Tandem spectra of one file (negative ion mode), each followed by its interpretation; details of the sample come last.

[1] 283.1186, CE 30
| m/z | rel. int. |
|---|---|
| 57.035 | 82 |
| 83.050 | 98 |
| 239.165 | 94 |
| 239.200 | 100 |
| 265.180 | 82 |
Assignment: Ion formula probably C14H19O6-. A better scan would help confirm this. The spectrum may be mixed. tR 586 s.

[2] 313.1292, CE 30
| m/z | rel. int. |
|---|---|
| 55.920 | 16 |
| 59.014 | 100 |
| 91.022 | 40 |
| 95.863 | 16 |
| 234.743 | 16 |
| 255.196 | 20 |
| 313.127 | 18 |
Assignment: Ion formula probably C15H21O7-. A better scan would help confirm this. The spectrum may be mixed. tR 586 s.

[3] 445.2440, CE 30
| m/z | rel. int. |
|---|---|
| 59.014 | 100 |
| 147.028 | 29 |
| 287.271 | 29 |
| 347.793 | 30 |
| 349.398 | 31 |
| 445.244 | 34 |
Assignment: Ion formula probably C22H37O9-. A better scan would help confirm this. The spectrum may be mixed. tR 586 s.

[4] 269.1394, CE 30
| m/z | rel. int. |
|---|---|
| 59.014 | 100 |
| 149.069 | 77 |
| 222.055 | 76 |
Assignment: Ion formula probably C14H21O5-. A better scan would help confirm this. The spectrum may be mixed. tR 586 s.

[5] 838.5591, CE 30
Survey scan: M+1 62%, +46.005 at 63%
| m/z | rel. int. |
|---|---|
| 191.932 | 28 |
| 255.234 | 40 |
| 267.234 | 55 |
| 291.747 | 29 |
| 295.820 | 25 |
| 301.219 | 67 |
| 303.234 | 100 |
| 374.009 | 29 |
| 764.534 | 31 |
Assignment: C46H81NO10P-; most likely C45H80NO8P as [M+HCOO]-. No structure assigned. tR 586 s.
Peak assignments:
- m/z 255.234 C16H31O2-
- m/z 267.234 C17H31O2-
- m/z 303.234 C20H31O2-

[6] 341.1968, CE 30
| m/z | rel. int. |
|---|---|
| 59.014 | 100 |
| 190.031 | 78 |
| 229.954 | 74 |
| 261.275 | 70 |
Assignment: Ion formula probably C18H29O6-. The spectrum may be mixed. tR 586 s.

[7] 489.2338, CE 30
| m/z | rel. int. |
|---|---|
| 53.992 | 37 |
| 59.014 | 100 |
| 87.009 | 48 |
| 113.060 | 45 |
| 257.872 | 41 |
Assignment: Ion formula probably C23H37O11-. A better scan would help confirm this. The spectrum may be mixed. tR 586 s.
Peak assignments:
- m/z 59.014 C2H3O2-
- m/z 87.009 C3H3O3-
- m/z 113.060 C6H9O2-

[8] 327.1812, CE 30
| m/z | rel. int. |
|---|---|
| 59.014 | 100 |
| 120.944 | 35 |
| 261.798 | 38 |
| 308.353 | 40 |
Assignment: Ion formula probably C17H27O6-. The spectrum may be mixed. tR 586 s.

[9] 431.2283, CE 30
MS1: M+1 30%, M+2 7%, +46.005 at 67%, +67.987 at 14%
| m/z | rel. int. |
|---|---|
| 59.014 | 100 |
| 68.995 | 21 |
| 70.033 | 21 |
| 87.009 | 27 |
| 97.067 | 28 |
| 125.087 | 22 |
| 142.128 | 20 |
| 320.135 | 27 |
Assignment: Composition C21H35O9-; not identified further. A better scan would help confirm this. tR 587 s.

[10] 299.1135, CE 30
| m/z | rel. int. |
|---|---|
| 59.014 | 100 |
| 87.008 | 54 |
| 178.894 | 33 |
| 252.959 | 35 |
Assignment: Ion formula probably C14H19O7-. The spectrum may be mixed. tR 587 s.
Peak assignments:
- m/z 59.014 C2H3O2-
- m/z 87.008 C3H3O3-

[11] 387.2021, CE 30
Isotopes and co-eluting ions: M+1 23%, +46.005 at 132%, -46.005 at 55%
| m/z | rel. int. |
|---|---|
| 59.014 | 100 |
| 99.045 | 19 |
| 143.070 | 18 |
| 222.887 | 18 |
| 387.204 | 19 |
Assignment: Ion formula probably C19H31O8-. tR 587 s.
Peak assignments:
- m/z 59.014 C2H3O2-
- m/z 99.045 C5H7O2-
- m/z 387.204 precursor

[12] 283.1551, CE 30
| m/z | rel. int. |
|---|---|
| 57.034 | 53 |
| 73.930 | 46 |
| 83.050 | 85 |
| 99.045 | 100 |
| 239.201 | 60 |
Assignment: Composition C15H23O5-; not identified further. A better scan would help confirm this. The spectrum may be mixed. tR 587 s.
Peak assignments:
- m/z 57.034 C3H5O-
- m/z 83.050 C5H7O-
- m/z 99.045 C5H7O2-

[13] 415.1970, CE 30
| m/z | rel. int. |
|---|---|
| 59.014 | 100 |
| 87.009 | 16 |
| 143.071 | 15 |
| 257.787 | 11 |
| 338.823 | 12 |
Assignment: Ion formula probably C20H31O9-. The spectrum may be mixed. tR 587 s.
Peak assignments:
- m/z 59.014 C2H3O2-
- m/z 87.009 C3H3O3-
- m/z 143.071 C7H11O3-

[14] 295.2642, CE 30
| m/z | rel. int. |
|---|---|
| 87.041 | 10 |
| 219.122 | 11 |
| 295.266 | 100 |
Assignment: Ion formula probably C19H35O2-. A better scan would help confirm this. The spectrum may be mixed. tR 588 s.

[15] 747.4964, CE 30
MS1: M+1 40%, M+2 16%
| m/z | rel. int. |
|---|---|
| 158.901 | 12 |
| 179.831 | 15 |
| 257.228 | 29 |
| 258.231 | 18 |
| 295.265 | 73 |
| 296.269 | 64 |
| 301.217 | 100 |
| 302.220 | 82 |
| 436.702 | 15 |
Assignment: Ion formula probably C43H72O8P-. A better scan would help confirm this. tR 588 s.

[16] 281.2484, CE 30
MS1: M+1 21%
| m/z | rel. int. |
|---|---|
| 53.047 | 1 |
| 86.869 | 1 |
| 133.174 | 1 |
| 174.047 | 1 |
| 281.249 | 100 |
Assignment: Ion formula probably C18H33O2-. Possibly formed in the source. tR 588 s.

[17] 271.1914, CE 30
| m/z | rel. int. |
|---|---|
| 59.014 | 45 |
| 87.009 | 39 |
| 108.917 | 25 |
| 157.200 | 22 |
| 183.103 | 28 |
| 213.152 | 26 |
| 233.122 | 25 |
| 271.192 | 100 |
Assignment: Composition C15H27O4-; not identified further. A better scan would help confirm this. The spectrum may be mixed. tR 589 s.
Peak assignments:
- m/z 59.014 C2H3O2-
- m/z 87.009 C3H3O3-
- m/z 183.103 C10H15O3-
- m/z 271.192 precursor

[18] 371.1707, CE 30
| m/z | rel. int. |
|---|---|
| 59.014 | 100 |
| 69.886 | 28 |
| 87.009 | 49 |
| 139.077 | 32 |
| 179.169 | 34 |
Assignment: Composition C18H27O8-; not identified further. A better scan would help confirm this. The spectrum may be mixed. tR 589 s.
Peak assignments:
- m/z 59.014 C2H3O2-
- m/z 87.009 C3H3O3-
- m/z 139.077 C8H11O2-

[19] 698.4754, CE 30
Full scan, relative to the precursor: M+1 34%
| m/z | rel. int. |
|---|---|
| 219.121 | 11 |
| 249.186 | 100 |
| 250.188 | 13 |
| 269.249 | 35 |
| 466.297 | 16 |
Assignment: Ion formula probably C38H69NO8P-. tR 589 s.
Peak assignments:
- m/z 249.186 C16H25O2-
- m/z 269.249 C17H33O2-

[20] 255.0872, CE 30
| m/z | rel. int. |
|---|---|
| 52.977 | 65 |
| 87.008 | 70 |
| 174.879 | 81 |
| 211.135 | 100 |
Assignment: Composition C12H15O6-; not identified further. The spectrum may be mixed. tR 589 s.

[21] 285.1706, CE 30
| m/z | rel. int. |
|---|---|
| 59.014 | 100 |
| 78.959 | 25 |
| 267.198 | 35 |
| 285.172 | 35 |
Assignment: Ion formula probably C15H25O5-. The spectrum may be mixed. tR 589 s.
Peak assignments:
- m/z 59.014 C2H3O2-
- m/z 285.172 precursor

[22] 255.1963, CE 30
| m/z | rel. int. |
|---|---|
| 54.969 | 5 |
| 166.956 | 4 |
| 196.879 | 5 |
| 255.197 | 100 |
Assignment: Ion formula probably C15H27O3-. The spectrum may be mixed. tR 590 s.

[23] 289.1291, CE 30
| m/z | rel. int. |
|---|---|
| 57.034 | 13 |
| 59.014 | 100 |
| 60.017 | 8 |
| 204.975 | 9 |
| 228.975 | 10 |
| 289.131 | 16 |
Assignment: Composition C13H21O7-; not identified further. A better scan would help confirm this. The spectrum may be mixed. tR 590 s.
Peak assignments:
- m/z 57.034 C3H5O-
- m/z 59.014 C2H3O2-
- m/z 289.131 precursor

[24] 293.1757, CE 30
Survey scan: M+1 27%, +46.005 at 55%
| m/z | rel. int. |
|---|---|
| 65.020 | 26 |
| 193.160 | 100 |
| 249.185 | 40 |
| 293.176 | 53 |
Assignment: C17H25O4-; most likely C17H26O4 as [M-H]-. No structure assigned. tR 590 s.
Peak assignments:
- m/z 193.160 C13H21O-
- m/z 249.185 C16H25O2-
- m/z 293.176 precursor

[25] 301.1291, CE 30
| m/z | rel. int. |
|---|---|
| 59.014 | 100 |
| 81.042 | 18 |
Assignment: Composition C14H21O7-; not identified further. A better scan would help confirm this. The spectrum may be mixed. tR 590 s.
Peak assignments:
- m/z 59.014 C2H3O2-

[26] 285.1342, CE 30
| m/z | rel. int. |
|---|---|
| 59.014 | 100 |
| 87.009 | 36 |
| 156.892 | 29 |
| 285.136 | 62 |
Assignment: C14H21O6-; most likely C14H22O6 as [M-H]-. No structure assigned. The spectrum may be mixed. tR 590 s.
Peak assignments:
- m/z 59.014 C2H3O2-
- m/z 87.009 C3H3O3-
- m/z 285.136 precursor

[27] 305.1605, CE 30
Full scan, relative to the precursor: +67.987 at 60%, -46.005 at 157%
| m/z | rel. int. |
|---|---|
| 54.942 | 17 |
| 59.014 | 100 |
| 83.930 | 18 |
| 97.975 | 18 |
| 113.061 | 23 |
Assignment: Ion formula probably C14H25O7-. tR 591 s.
Peak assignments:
- m/z 59.014 C2H3O2-
- m/z 113.061 C6H9O2-

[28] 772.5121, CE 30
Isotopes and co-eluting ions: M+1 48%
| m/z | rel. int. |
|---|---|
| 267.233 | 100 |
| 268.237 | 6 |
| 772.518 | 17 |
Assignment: Ion formula probably C41H75NO10P-. Likely class: Glycerophospholipids. A better scan would help confirm this. tR 591 s.
Peak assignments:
- m/z 267.233 C17H31O2-
- m/z 772.518 precursor

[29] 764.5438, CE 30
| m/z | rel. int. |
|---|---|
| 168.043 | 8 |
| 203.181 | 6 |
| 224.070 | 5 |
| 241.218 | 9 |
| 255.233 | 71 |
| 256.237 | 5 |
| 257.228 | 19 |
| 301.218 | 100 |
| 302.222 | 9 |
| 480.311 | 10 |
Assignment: C40H79NO10P-; most likely C39H78NO8P as [M+HCOO]-. No structure assigned. A better scan would help confirm this. The spectrum may be mixed. tR 591 s.
Peak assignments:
- m/z 168.043 C4H11NO4P-
- m/z 203.181 C15H23-
- m/z 224.070 C7H15NO5P-
- m/z 241.218 C15H29O2-
- m/z 255.233 C16H31O2-
- m/z 257.228 C19H29-
- m/z 301.218 C20H29O2-
- m/z 480.311 C23H47NO7P-

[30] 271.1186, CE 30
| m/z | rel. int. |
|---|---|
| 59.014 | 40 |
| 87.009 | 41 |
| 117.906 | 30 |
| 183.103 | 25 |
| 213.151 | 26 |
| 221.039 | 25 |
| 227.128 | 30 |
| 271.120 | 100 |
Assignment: Composition C13H19O6-; not identified further. A better scan would help confirm this. The spectrum may be mixed. tR 592 s.

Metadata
Sample origin: Caenorhabditis elegans
Mass spectrometer: Thermo Orbitrap ID-X Tribrid
Preparation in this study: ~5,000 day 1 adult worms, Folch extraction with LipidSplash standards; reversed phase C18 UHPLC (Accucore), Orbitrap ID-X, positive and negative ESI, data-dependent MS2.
Sample metadata: medium: NGM plates with OP50, 51 mM NaCl; time: day 1 adult; method: negative mode lipidomics, C18; material: whole worms (day 1 adults); genotype: wild type
Study: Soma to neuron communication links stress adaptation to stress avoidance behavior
